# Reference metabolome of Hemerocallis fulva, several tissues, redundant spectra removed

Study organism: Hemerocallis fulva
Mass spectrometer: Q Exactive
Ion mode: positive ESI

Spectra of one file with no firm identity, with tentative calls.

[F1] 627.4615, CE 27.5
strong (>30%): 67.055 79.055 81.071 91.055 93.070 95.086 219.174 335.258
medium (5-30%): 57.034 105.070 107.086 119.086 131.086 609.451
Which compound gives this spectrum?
Ion formula probably C39H63O6+.
Fragment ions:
57.034 C3H5O+
67.055 C5H7+
79.055 C6H7+
81.071 C6H9+
91.055 C7H7+
93.070 C7H9+
95.086 C7H11+
105.070 C8H9+
107.086 C8H11+
119.086 C9H11+
131.086 C10H11+
219.174 C15H23O+
335.258 C21H35O3+
609.451 C39H61O5+ loss of H2O

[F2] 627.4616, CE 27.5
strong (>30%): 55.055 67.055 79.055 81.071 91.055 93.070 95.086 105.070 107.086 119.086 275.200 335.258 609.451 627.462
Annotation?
Ion formula probably C39H63O6+.
Fragment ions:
55.055 C4H7+
67.055 C5H7+
79.055 C6H7+
81.071 C6H9+
91.055 C7H7+
93.070 C7H9+
95.086 C7H11+
105.070 C8H9+
107.086 C8H11+
119.086 C9H11+
275.200 C18H27O2+
335.258 C21H35O3+
609.451 C39H61O5+ loss of H2O
627.462 precursor

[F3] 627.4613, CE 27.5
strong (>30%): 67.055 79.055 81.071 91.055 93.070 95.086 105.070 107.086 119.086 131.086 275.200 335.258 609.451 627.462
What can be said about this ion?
Ion formula probably C39H63O6+.
Fragment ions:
67.055 C5H7+
79.055 C6H7+
81.071 C6H9+
91.055 C7H7+
93.070 C7H9+
95.086 C7H11+
105.070 C8H9+
107.086 C8H11+
119.086 C9H11+
131.086 C10H11+
275.200 C18H27O2+
335.258 C21H35O3+
609.451 C39H61O5+ loss of H2O
627.462 precursor

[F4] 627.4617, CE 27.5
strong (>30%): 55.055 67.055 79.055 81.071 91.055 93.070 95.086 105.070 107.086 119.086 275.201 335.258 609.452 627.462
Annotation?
Ion formula probably C39H63O6+.
Fragment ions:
55.055 C4H7+
67.055 C5H7+
79.055 C6H7+
81.071 C6H9+
91.055 C7H7+
93.070 C7H9+
95.086 C7H11+
105.070 C8H9+
107.086 C8H11+
119.086 C9H11+
275.201 C18H27O2+
335.258 C21H35O3+
609.452 C39H61O5+ loss of H2O
627.462 precursor

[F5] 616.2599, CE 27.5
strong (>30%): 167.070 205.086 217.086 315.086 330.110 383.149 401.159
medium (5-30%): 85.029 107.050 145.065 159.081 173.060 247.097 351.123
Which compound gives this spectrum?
C28H42NO14+; most likely C28H38O14 as [M+NH4]+. No structure assigned. Class: Lignan glycosides. Estimated probability 0.95.
Fragment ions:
85.029 C4H5O2+
107.050 C7H7O+
145.065 C10H9O+
159.081 C11H11O+
167.070 C9H11O3+
173.060 C11H9O2+
205.086 C12H13O3+
217.086 C13H13O3+
247.097 C14H15O4+
315.086 C17H15O6+
330.110 C18H18O6+•

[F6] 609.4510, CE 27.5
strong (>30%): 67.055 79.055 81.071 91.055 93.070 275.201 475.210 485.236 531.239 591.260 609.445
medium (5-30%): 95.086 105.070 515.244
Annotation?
Ion formula probably C39H61O5+. The call may need more than this one scan.

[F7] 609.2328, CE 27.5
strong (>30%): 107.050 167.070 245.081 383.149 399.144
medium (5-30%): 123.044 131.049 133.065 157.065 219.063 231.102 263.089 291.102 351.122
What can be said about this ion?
Ion formula probably C33H37O11+. Estimated probability 0.55.
Fragment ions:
107.050 C7H7O+
123.044 C7H7O2+
131.049 C9H7O+
133.065 C9H9O+
157.065 C11H9O+
167.070 C9H11O3+
231.102 C14H15O3+
245.081 C14H13O4+
291.102 C19H15O3+
351.122 C21H19O5+
383.149 C22H23O6+
399.144 C22H23O7+

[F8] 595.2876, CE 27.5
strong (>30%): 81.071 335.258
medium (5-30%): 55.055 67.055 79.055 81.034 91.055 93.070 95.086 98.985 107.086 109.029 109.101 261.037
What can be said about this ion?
Tentatively the lipid LPI 18:3 (C27H47O12P, [M+H]+). Estimated probability 0.64.
Fragment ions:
55.055 C4H7+
67.055 C5H7+
79.055 C6H7+
81.034 C5H5O+
81.071 C6H9+
91.055 C7H7+
93.070 C7H9+
95.086 C7H11+
98.985 H4O4P+
107.086 C8H11+
109.029 C6H5O2+
109.101 C8H13+
261.037 C6H14O9P+
335.258 C21H35O3+

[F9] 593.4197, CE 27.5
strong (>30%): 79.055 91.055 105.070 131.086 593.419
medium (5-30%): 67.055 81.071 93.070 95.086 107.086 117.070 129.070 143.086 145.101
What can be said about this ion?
Ranked ion formulas (unconfirmed): C38H57O5+ 0.68. Under C38H57O5+: fragment formulas: 145.101 C11H13+, 143.086 C11H11+, 131.086 C10H11+, 129.070 C10H9+, 117.070 C9H9+, 107.086 C8H11+, 105.070 C8H9+, 95.086 C7H11+, 93.070 C7H9+, 91.055 C7H7+, 81.071 C6H9+, 79.055 C6H7+, 67.055 C5H7+.

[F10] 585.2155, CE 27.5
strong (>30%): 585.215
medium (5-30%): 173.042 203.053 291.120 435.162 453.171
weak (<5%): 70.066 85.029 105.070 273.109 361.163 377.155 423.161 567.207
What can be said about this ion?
Fragments with one fitting formula: 105.070 C8H9+, 85.029 C4H5O2+.

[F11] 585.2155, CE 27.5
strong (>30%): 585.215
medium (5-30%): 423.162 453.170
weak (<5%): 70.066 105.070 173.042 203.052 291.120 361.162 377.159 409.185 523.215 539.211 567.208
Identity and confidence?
Mass differences fit CH2O2 to 539.211, C6H8O6 to 409.185. Fragments with one fitting formula: 105.070 C8H9+. Ranked ion formulas (unconfirmed): C32H33N4O5S+ 0.09.

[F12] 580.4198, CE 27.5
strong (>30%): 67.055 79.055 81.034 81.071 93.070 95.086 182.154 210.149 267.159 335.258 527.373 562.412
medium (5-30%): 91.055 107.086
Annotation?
Ion formula probably C33H58NO7+. Estimated probability 0.55.
Fragment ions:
67.055 C5H7+
79.055 C6H7+
81.034 C5H5O+
81.071 C6H9+
91.055 C7H7+
93.070 C7H9+
95.086 C7H11+
107.086 C8H11+
182.154 C11H20NO+
210.149 C12H20NO2+
267.159 C15H23O4+
335.258 C21H35O3+
527.373 C33H51O5+ loss of 2 H2O + NH3
562.412 C33H56NO6+ loss of H2O

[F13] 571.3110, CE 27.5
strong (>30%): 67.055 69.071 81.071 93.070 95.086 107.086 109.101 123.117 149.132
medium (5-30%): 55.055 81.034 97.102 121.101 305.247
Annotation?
C29H47O11+; most likely C29H46O11 as [M+H]+. No structure assigned. Estimated probability 0.85.
Fragment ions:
55.055 C4H7+
67.055 C5H7+
69.071 C5H9+
81.034 C5H5O+
81.071 C6H9+
93.070 C7H9+
95.086 C7H11+
97.102 C7H13+
107.086 C8H11+
109.101 C8H13+
121.101 C9H13+
123.117 C9H15+
149.132 C11H17+
305.247 C20H33O2+

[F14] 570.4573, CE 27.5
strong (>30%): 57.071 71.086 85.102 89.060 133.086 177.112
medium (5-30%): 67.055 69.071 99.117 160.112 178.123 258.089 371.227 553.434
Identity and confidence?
[M+NH4]+ of C29H60O9; a weak lead is CCCCCCCCCCCCCOCCOCCOCCOCCOCCOCCOCCOCCO or something close to it. Class: Organooxygen compounds. Estimated probability 0.52.
Fragment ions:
57.071 C4H9+
67.055 C5H7+
69.071 C5H9+
71.086 C5H11+
85.102 C6H13+
89.060 C4H9O2+
99.117 C7H15+
133.086 C6H13O3+
160.112 C11H14N+
177.112 C8H17O4+
178.123 C11H16NO+
371.227 C16H35O9+
Structure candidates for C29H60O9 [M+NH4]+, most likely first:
CCCCCCCCCCCCCOCCOCCOCCOCCOCCOCCOCCOCCO: 41%
CC(C)CCCCCCCCCCOCCOCCOCCOCCOCCOCCOCCOCCO: 10%
not listed: 49%

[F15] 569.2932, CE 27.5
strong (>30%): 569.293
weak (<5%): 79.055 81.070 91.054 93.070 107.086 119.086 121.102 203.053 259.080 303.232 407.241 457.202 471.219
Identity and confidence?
Mass differences fit C6H10O5 to 407.241. Fragments with one fitting formula: 121.102 C9H13+, 119.086 C9H11+, 107.086 C8H11+, 93.070 C7H9+, 91.054 C7H7+. Often a marker: 91.054 (benzyl or tropylium); isomers are possible.

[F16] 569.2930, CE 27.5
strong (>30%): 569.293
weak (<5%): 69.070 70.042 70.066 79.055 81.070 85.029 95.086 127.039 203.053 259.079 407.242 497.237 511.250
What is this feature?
Mass differences fit C6H10O5 to 407.242. Fragments with one fitting formula: 127.039 C6H7O3+, 95.086 C7H11+, 69.070 C5H9+.

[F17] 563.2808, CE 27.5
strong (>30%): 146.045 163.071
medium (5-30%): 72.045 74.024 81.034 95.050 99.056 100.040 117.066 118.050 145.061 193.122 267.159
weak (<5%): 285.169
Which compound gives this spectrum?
Fragments with one fitting formula: 146.045 C5H8NO4+, 145.061 C5H9N2O3+, 118.050 C4H8NO3+, 117.066 C4H9N2O2+, 100.040 C4H6NO2+, 99.056 C4H7N2O+, 95.050 C6H7O+.

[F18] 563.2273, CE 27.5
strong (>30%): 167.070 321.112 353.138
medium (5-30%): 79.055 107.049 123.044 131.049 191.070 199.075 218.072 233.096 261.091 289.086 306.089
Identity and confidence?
Ranked ion formulas (unconfirmed): C32H35O9+ 0.88. Top candidate: [M+H]+ of C32H34O9. Under C32H35O9+: fragment formulas: 353.138 C21H21O5+, 321.112 C20H17O4+, 289.086 C19H13O3+, 261.091 C18H13O2+, 233.096 C17H13O+, 199.075 C13H11O2+, 191.070 C11H11O3+, 167.070 C9H11O3+, 131.049 C9H7O+, 123.044 C7H7O2+, 107.049 C7H7O+, 79.055 C6H7+.

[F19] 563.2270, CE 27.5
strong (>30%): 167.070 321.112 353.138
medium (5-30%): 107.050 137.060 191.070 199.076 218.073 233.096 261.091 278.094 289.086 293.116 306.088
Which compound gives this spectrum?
Ranked ion formulas (unconfirmed): C32H35O9+ 0.82. Top candidate: [M+H]+ of C32H34O9. Under C32H35O9+: fragment formulas: 353.138 C21H21O5+, 321.112 C20H17O4+, 289.086 C19H13O3+, 261.091 C18H13O2+, 233.096 C17H13O+, 199.076 C13H11O2+, 191.070 C11H11O3+, 167.070 C9H11O3+, 137.060 C8H9O2+, 107.050 C7H7O+.

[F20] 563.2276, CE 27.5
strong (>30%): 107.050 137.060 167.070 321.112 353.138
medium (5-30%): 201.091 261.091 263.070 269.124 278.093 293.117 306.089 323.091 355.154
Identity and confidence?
Ion formula probably C32H35O9+. Estimated probability 0.70.
Fragment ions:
107.050 C7H7O+
137.060 C8H9O2+
167.070 C9H11O3+
201.091 C13H13O2+
261.091 C18H13O2+
263.070 C17H11O3+
269.124 C10H21O8+
278.093 C18H14O3+•
293.117 C19H17O3+
306.089 C19H14O4+•
321.112 C20H17O4+
323.091 C19H15O5+
353.138 C21H21O5+
355.154 C21H23O5+

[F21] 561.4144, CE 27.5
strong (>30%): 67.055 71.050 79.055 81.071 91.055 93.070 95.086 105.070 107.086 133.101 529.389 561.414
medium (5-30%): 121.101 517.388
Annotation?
Ion formula probably C34H57O6+. Estimated probability 0.59.
Fragment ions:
67.055 C5H7+
71.050 C4H7O+
79.055 C6H7+
81.071 C6H9+
91.055 C7H7+
93.070 C7H9+
95.086 C7H11+
105.070 C8H9+
107.086 C8H11+
121.101 C9H13+
133.101 C10H13+
517.388 C32H53O5+ loss of C2H4O
529.389 C33H53O5+ loss of CH4O
561.414 precursor

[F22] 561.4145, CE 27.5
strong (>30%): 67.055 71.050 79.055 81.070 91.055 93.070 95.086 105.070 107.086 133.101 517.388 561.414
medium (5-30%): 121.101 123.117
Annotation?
Ion formula probably C34H57O6+. Estimated probability 0.59.
Fragment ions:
67.055 C5H7+
71.050 C4H7O+
79.055 C6H7+
81.070 C6H9+
91.055 C7H7+
93.070 C7H9+
95.086 C7H11+
105.070 C8H9+
107.086 C8H11+
121.101 C9H13+
123.117 C9H15+
133.101 C10H13+
517.388 C32H53O5+ loss of C2H4O
561.414 precursor

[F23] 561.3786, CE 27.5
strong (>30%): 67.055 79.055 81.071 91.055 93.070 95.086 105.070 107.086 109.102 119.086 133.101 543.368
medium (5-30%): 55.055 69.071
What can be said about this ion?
C33H53O7+; most likely C33H52O7 as [M+H]+. No structure assigned. Estimated probability 0.75.
Fragment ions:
55.055 C4H7+
67.055 C5H7+
69.071 C5H9+
79.055 C6H7+
81.071 C6H9+
91.055 C7H7+
93.070 C7H9+
95.086 C7H11+
105.070 C8H9+
107.086 C8H11+
109.102 C8H13+
119.086 C9H11+
133.101 C10H13+
543.368 C33H51O6+ loss of H2O

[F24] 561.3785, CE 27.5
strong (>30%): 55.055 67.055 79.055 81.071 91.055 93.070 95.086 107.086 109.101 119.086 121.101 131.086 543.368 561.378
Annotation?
C33H53O7+; most likely C33H52O7 as [M+H]+. No structure assigned. Estimated probability 0.75.
Fragment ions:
55.055 C4H7+
67.055 C5H7+
79.055 C6H7+
81.071 C6H9+
91.055 C7H7+
93.070 C7H9+
95.086 C7H11+
107.086 C8H11+
109.101 C8H13+
119.086 C9H11+
121.101 C9H13+
131.086 C10H11+
543.368 C33H51O6+ loss of H2O
561.378 precursor

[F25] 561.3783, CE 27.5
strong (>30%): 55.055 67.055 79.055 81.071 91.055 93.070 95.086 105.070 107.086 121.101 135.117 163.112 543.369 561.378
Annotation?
C33H53O7+; most likely C33H52O7 as [M+H]+. No structure assigned. Estimated probability 0.74.
Fragment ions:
55.055 C4H7+
67.055 C5H7+
79.055 C6H7+
81.071 C6H9+
91.055 C7H7+
93.070 C7H9+
95.086 C7H11+
105.070 C8H9+
107.086 C8H11+
121.101 C9H13+
135.117 C10H15+
163.112 C11H15O+
543.369 C33H51O6+ loss of H2O
561.378 precursor

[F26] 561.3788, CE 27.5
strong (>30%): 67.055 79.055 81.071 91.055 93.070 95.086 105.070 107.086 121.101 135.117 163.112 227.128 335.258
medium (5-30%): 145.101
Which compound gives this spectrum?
C33H53O7+; most likely C33H52O7 as [M+H]+. No structure assigned. Estimated probability 0.76.
Fragment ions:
67.055 C5H7+
79.055 C6H7+
81.071 C6H9+
91.055 C7H7+
93.070 C7H9+
95.086 C7H11+
105.070 C8H9+
107.086 C8H11+
121.101 C9H13+
135.117 C10H15+
145.101 C11H13+
163.112 C11H15O+
227.128 C12H19O4+
335.258 C21H35O3+

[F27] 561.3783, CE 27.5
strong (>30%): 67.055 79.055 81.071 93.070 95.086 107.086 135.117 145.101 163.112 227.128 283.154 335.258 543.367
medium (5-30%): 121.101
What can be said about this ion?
C33H53O7+; most likely C33H52O7 as [M+H]+. No structure assigned. Estimated probability 0.76.
Fragment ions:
67.055 C5H7+
79.055 C6H7+
81.071 C6H9+
93.070 C7H9+
95.086 C7H11+
107.086 C8H11+
121.101 C9H13+
135.117 C10H15+
145.101 C11H13+
163.112 C11H15O+
227.128 C12H19O4+
283.154 C15H23O5+
335.258 C21H35O3+
543.367 C33H51O6+ loss of H2O

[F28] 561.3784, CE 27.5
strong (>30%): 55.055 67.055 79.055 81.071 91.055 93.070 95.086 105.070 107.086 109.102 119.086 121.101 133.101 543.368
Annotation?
C33H53O7+; most likely C33H52O7 as [M+H]+. No structure assigned. Estimated probability 0.75.
Fragment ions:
55.055 C4H7+
67.055 C5H7+
79.055 C6H7+
81.071 C6H9+
91.055 C7H7+
93.070 C7H9+
95.086 C7H11+
105.070 C8H9+
107.086 C8H11+
109.102 C8H13+
119.086 C9H11+
121.101 C9H13+
133.101 C10H13+
543.368 C33H51O6+ loss of H2O

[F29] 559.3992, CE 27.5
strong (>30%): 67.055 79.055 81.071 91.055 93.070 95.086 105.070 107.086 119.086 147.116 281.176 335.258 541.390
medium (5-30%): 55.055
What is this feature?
Ion formula probably C34H55O6+. Estimated probability 0.81.
Fragment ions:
55.055 C4H7+
67.055 C5H7+
79.055 C6H7+
81.071 C6H9+
91.055 C7H7+
93.070 C7H9+
95.086 C7H11+
105.070 C8H9+
107.086 C8H11+
119.086 C9H11+
147.116 C11H15+
281.176 C16H25O4+
335.258 C21H35O3+
541.390 C34H53O5+ loss of H2O
